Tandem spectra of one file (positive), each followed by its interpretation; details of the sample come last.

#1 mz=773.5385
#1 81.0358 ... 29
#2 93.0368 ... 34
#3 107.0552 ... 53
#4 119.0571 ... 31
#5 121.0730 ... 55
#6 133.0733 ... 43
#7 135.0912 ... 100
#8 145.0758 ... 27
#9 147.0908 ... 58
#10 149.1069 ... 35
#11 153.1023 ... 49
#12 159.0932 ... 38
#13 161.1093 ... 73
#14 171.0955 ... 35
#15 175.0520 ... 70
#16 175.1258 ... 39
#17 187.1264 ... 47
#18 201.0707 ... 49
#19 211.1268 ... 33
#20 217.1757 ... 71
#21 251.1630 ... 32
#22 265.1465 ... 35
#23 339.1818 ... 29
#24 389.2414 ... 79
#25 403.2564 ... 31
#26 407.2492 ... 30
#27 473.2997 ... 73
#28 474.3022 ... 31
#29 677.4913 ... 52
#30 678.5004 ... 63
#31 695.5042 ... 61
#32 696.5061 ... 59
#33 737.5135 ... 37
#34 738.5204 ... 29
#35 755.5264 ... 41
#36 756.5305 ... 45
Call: Losses from the precursor: H2O to 755.5264. Low-mass fragments fit 153.1023 C8H13N2O+, 149.1069 C9H13N2+, 145.0758 C9H9N2+, 135.0912 C8H11N2+. Formula: undetermined. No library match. It comes off at 7.8 min.

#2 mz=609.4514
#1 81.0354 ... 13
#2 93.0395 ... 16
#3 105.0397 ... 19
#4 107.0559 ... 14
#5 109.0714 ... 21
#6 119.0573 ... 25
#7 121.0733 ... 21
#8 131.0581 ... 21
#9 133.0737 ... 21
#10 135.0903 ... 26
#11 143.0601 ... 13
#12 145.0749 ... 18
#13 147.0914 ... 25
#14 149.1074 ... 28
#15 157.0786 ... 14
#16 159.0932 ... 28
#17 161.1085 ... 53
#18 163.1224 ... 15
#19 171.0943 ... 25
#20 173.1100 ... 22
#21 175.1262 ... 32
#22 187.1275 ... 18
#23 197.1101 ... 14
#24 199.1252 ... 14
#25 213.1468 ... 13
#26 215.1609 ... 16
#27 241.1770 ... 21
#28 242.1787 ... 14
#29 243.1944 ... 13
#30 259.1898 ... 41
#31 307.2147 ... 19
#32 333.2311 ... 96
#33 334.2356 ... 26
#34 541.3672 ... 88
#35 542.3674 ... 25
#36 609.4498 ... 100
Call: Low-mass fragments fit 163.1224 C10H15N2+, 149.1074 C9H13N2+, 147.0914 C9H11N2+, 143.0601 C9H7N2+. Formula: undetermined. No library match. It comes off at 8.0 min.

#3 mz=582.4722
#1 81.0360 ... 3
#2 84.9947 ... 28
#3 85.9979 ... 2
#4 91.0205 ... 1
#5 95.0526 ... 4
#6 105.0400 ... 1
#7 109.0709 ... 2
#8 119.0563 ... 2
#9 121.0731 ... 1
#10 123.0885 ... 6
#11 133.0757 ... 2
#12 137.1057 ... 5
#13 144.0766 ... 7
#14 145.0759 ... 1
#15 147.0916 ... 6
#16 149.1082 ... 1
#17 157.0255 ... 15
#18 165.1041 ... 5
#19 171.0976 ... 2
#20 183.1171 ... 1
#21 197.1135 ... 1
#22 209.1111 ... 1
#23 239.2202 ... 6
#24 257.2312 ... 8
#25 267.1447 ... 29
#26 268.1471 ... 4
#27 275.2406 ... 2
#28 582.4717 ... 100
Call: Low-mass fragments fit 147.0916 C9H11N2+, 144.0766 C5H10N3O2+, 133.0757 C8H9N2+. Formula: undetermined. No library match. It comes off at 8.1 min.

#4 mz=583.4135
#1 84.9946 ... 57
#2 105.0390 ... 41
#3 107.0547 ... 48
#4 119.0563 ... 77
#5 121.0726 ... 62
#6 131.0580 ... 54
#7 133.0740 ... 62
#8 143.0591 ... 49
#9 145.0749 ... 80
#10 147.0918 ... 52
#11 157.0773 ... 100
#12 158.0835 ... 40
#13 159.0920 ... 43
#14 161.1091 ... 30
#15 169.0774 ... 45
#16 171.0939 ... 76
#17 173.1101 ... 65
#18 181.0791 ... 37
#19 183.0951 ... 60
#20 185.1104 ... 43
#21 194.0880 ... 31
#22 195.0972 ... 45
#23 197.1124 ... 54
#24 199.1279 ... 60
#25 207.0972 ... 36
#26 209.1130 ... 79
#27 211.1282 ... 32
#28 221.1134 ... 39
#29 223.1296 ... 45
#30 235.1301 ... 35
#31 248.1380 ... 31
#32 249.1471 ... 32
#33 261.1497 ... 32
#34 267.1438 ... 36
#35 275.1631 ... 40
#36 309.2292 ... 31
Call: Low-mass fragments fit 159.0920 C10H11N2+, 147.0918 C9H11N2+. Formula: undetermined. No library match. It comes off at 8.2 min.

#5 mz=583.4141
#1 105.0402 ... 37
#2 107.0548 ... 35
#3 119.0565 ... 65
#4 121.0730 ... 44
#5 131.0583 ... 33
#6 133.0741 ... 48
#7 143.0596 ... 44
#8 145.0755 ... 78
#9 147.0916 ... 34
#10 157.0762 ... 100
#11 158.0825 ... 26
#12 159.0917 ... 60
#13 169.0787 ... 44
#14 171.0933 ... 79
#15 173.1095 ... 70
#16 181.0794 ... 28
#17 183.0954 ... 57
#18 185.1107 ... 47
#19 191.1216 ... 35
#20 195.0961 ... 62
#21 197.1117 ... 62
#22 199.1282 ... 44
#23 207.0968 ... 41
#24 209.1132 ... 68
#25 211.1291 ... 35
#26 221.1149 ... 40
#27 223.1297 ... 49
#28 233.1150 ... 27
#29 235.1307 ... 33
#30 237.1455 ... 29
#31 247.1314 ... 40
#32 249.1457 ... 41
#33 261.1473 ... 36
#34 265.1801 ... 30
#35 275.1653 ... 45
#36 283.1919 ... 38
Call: Low-mass fragments fit 159.0917 C10H11N2+, 157.0762 C10H9N2+, 147.0916 C9H11N2+, 145.0755 C9H9N2+. Formula: undetermined. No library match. It comes off at 8.2 min.

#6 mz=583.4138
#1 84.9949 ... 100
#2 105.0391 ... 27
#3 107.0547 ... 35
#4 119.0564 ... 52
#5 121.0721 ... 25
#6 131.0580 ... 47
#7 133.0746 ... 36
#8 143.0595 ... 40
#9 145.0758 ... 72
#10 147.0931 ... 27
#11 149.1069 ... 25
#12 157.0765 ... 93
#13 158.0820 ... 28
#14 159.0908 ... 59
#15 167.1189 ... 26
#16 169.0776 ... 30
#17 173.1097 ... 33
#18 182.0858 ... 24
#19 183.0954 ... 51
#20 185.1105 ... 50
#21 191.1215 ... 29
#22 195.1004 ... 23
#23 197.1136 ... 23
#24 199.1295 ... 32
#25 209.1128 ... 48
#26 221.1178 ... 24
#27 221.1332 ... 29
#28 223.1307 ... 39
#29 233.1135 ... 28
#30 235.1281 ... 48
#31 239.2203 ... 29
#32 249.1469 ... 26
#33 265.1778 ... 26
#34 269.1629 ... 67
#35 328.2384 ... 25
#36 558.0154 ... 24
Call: Low-mass fragments fit 157.0765 C10H9N2+, 149.1069 C9H13N2+, 145.0758 C9H9N2+. Formula: undetermined. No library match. It comes off at 8.3 min.

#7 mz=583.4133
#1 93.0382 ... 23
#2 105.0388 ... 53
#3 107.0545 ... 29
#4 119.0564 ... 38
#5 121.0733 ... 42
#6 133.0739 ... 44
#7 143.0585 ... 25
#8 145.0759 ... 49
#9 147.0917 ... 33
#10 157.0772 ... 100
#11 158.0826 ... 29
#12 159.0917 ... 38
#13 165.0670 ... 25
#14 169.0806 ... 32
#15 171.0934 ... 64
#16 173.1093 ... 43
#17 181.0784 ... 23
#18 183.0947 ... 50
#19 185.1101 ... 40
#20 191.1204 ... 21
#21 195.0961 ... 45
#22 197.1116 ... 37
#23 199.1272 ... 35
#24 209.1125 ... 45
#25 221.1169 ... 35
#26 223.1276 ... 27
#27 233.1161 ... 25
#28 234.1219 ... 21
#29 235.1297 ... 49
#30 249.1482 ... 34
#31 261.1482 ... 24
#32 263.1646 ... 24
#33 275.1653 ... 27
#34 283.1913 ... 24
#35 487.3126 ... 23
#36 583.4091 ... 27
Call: Low-mass fragments fit 159.0917 C10H11N2+, 147.0917 C9H11N2+, 145.0759 C9H9N2+. Formula: undetermined. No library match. It comes off at 8.5 min.

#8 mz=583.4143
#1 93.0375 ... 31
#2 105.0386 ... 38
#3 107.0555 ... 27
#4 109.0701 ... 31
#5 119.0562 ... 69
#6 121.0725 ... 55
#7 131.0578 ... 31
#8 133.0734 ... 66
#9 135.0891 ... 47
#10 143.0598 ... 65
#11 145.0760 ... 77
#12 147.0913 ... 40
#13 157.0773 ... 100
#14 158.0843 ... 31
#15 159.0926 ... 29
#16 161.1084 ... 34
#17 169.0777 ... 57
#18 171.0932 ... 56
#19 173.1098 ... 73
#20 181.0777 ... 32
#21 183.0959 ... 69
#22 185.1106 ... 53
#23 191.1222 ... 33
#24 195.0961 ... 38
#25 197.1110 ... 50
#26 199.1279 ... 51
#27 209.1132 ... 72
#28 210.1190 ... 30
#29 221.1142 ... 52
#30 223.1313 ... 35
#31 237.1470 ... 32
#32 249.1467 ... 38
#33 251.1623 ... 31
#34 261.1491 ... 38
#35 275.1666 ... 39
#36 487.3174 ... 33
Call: Low-mass fragments fit 147.0913 C9H11N2+, 145.0760 C9H9N2+, 143.0598 C9H7N2+. Formula: undetermined. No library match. It comes off at 8.5 min.

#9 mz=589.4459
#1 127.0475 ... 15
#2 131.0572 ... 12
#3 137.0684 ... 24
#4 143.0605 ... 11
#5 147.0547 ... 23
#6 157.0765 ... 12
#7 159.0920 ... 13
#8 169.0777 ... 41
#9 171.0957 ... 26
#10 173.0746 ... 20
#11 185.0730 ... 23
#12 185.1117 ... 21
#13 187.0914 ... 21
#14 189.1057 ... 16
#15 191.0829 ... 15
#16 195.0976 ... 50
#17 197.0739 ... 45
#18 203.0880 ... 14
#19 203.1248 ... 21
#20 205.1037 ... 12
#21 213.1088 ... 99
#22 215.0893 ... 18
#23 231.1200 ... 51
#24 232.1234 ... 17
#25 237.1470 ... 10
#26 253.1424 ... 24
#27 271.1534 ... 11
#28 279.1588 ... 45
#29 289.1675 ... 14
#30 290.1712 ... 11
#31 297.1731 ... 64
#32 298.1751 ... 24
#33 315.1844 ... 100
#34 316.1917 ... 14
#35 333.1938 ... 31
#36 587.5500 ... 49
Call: Low-mass fragments fit 159.0920 C10H11N2+, 157.0765 C10H9N2+, 143.0605 C9H7N2+. Formula: undetermined. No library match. It comes off at 8.7 min.

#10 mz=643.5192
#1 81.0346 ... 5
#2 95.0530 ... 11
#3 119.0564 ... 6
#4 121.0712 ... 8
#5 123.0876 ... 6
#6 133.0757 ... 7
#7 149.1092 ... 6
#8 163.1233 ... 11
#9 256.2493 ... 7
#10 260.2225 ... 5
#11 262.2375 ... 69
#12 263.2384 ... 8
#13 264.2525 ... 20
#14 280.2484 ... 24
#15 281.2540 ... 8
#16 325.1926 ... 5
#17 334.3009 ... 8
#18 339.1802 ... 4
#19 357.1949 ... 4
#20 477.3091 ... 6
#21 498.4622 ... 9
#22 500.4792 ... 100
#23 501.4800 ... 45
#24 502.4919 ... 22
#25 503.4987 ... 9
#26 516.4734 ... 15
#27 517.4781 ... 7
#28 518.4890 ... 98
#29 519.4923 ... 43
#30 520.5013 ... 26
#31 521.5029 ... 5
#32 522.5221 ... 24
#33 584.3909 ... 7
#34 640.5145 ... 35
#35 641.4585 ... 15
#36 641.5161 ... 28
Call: Low-mass fragments fit 163.1233 C10H15N2+, 133.0757 C8H9N2+. Formula: undetermined. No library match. It comes off at 8.8 min.

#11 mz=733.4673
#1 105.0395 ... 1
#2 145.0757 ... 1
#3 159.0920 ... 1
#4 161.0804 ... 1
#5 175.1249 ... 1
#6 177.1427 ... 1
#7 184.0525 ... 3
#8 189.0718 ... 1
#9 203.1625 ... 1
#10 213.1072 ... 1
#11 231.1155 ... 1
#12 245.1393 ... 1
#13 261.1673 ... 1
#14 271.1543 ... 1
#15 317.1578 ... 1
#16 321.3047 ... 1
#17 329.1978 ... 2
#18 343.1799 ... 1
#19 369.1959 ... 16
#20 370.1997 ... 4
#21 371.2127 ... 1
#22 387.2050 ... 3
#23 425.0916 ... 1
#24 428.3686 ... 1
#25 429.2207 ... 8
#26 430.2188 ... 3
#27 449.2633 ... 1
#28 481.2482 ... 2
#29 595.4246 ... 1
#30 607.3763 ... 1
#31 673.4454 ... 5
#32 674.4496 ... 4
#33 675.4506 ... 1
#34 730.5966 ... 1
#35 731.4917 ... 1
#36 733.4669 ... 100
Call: Losses from the precursor: C2H4O2 to 673.4454. Low-mass fragments fit 159.0920 C10H11N2+, 145.0757 C9H9N2+. Formula: undetermined. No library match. It comes off at 8.9 min.

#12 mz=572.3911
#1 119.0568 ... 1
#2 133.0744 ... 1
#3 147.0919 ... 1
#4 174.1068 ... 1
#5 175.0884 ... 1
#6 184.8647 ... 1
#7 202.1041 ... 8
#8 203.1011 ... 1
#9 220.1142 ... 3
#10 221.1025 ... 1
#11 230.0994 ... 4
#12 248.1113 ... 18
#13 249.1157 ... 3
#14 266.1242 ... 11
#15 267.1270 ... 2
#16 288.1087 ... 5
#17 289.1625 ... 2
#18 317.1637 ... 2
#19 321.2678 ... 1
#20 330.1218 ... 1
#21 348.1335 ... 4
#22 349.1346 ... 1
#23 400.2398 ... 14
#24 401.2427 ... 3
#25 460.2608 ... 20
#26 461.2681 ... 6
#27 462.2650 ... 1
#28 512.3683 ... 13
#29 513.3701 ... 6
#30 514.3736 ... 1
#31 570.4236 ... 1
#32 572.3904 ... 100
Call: Losses from the precursor: C2H4O2 to 512.3683. Low-mass fragments fit 147.0919 C9H11N2+. Formula: undetermined. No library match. It comes off at 8.9 min.

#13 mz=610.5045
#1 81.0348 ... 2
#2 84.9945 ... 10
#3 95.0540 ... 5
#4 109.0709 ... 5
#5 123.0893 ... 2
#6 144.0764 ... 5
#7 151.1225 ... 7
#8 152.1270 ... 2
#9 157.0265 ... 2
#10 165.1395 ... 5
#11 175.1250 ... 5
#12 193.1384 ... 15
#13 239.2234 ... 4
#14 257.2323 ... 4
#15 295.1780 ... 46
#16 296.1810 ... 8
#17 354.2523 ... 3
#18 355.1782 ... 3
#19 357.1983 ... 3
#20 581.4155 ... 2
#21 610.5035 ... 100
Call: Low-mass fragments fit 151.1225 C9H15N2+, 144.0764 C5H10N3O2+. Formula: undetermined. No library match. It comes off at 8.9 min.

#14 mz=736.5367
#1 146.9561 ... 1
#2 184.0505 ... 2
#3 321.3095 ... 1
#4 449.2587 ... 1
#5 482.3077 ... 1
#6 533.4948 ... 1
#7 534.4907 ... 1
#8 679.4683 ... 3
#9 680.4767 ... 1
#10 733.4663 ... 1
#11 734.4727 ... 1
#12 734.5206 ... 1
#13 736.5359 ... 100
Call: Ion formula probably C40H75NNaO9+. This ion alone may not settle the call. It comes off at 9.0 min.

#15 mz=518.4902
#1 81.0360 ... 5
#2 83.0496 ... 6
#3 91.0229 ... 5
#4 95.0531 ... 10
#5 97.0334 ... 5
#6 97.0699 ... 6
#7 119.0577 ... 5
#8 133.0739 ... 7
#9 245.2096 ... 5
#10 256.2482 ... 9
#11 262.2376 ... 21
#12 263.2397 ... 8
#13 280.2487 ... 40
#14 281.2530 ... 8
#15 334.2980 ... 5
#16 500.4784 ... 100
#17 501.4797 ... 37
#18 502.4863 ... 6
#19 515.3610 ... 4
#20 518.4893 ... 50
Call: Losses from the precursor: H2O to 500.4784. Low-mass fragments fit 83.0496 C5H7O+. Formula: undetermined. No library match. It comes off at 9.0 min.

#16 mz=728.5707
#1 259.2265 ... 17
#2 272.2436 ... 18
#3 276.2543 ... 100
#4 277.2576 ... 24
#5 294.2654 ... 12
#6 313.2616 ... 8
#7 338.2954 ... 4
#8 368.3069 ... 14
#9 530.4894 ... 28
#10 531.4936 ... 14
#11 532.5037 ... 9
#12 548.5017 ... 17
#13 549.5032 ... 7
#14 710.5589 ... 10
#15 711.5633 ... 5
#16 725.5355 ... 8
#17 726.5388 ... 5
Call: Probably HexCer 35:2;O3, C41H77NO9, as [M+H]+. This scan alone may not settle the call. (p = 0.77). It comes off at 9.2 min.
Peak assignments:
710.5589: C41H76NO8+ (H2O lost)
548.5017: C35H66NO3+
531.4936: C39H63+
368.3069: C26H40O+•
276.2543: C15H34NO3+
259.2265: C15H31O3+

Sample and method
Source: Sarcophyton glaucum
Instrument: maXis
Method: C18 reverse phase, ESI positive, maXis
Setting: Short Drop-Off
Latitude and longitude as deposited: 7.27 N, 134.53 E
Material: soft coral crude extract
Strain: S. glaucum clade F
Extract: dichloromethane-methanol (1:1)
Data set: Sarcophyton coral samples from Palau
Keywords: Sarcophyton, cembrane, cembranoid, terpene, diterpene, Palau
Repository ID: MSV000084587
